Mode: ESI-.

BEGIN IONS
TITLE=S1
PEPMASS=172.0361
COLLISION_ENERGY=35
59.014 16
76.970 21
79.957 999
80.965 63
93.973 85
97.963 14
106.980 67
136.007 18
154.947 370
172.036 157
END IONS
Reads as multiply charged ion. Another ion of the same compound would help confirm this. Confidence 0.90. Retention 482 s.

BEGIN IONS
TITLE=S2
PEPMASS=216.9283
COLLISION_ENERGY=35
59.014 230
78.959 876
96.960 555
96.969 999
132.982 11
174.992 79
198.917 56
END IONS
Reads as inorganic or metal-containing ion. Confidence 0.80. Retention 562 s.

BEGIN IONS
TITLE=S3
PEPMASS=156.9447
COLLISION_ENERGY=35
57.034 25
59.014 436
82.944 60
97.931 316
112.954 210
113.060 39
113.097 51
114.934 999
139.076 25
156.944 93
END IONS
Likely nickel adduct ion: NiC5H2NNa-. Confidence 0.86. Retention 61 s.

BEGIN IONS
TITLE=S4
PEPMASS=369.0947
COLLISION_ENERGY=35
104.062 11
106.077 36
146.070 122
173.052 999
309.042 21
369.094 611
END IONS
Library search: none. Candidate ion formulas, none certain: C13H22O10P- (score 0.09, explains 56%). Retention 380 s.

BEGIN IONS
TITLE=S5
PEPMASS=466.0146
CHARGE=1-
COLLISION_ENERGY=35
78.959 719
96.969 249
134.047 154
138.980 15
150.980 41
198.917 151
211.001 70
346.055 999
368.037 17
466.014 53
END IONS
Ion formula probably C10H15N5NaO11P2-. Another ion of the same compound would help confirm this. Retention 514 s.

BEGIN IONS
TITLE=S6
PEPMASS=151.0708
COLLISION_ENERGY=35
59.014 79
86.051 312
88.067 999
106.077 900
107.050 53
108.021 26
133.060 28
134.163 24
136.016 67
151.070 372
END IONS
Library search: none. No formula scored well. Small ions: 59.014 C2H3O2-. Retention 462 s.

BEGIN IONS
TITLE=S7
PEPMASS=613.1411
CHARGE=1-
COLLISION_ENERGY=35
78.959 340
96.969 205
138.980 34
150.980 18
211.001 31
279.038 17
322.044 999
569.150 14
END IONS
Likely CMP-N-acetyl-beta-neuraminate, CC(=O)NC1C(O)CC(OP(=O)(O)OCC2OC(n3ccc(N)nc3=O)C(O)C2O)(C(=O)O)OC1C(O)C(O)CO (C20H31N4O16P, [M-H]-). Class: Pyrimidine nucleotides. Confidence 0.76. Retention 553 s.
Candidates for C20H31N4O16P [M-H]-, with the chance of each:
  CMP-N-acetyl-beta-neuraminate, CC(=O)NC1C(O)CC(OP(=O)(O)OCC2OC(n3ccc(N)nc3=O)C(O)C2O)(C(=O)O)OC1C(O)C(O)CO 0.76
  other 0.24
Assigned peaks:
  322.044 C9H13N3O8P- (*OP(=O)(O)OCC1OC(n2ccc(N)nc2=O)C(O)C1O)
  96.969 H2O4P- dihydrogen phosphate
  78.959 O3P- metaphosphate

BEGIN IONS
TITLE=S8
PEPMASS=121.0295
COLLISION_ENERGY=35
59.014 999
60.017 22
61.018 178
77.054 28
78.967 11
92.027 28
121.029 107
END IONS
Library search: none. No formula scored well. Retention 225 s.

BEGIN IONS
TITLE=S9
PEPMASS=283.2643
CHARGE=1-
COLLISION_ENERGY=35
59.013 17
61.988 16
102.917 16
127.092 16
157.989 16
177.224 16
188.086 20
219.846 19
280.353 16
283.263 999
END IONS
Ion formula probably C18H35O2-. Retention 91 s.

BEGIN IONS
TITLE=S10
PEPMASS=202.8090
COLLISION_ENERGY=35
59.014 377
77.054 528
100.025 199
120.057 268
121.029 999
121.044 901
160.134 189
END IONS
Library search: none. No formula scored well. The spectrum may be mixed. Retention 419 s.

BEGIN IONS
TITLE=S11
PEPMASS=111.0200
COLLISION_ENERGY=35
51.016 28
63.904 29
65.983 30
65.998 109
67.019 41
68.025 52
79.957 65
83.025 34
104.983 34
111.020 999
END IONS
The ion is C4H3N2O2-. A better scan would help confirm this. Retention 116 s.

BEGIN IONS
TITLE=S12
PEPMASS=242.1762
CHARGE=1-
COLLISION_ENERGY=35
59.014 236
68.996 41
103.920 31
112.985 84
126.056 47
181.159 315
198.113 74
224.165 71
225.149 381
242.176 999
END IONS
C13H24NO3-; most likely C13H25NO3 as [M-H]-. No structure assigned. Confidence 0.74. Retention 221 s.
Candidates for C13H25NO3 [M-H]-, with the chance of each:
  13-amino-13-oxotridecanoic acid, NC(=O)CCCCCCCCCCCC(=O)O (in silico) 0.07
  2-amino-4-oxotridecanoic acid, CCCCCCCCCC(=O)CC(N)C(=O)O 0.04
  other 0.89
Assigned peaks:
  242.176 C13H24NO3- precursor
  225.149 C13H21O3-
  224.165 C13H22NO2-
  198.113 C10H16NO3-
  181.159 C12H21O-
  126.056 C6H8NO2-
  59.014 C2H3O2-

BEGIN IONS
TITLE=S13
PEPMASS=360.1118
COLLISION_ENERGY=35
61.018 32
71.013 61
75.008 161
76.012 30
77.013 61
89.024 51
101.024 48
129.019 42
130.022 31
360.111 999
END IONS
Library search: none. No formula scored well. Small ions: 129.019 C5H5O4-, 101.024 C4H5O3-, 89.024 C3H5O3-, 75.008 C2H3O3-, 71.013 C3H3O2-. Retention 546 s.

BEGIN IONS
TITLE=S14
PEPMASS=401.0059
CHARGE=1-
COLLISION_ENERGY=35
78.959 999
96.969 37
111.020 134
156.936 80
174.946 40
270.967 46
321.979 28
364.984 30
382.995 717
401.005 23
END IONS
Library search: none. Candidate ion formulas, none certain: C12H11N4O8P2- (score 0.63, explains 92%). Top candidate: [M-H]- of C12H12N4O8P2. Assuming C12H11N4O8P2-: main product ions: 382.995 C12H9N4O7P2-, 270.967 C8H5N2O5P2-, 174.946 C3HN2O3P2-, 111.020 C4H3N2O2-, 78.959 O3P-. Precursor loses H2O to 382.995. Retention 518 s.

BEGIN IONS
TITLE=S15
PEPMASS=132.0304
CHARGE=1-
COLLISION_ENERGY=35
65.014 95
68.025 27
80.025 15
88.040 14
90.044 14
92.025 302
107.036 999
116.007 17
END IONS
The ion is C4H6NO4-. A better scan would help confirm this. Some main peaks are unassigned, so the spectrum may be mixed. Retention 536 s.

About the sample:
Source: Homo sapiens
MS platform: Thermo Orbitrap Fusion Lumos Tribrid
Method: HILIC negative mode
Clinical group: leukemia
Material: pre-infusion CD19 CAR-T cells
Sample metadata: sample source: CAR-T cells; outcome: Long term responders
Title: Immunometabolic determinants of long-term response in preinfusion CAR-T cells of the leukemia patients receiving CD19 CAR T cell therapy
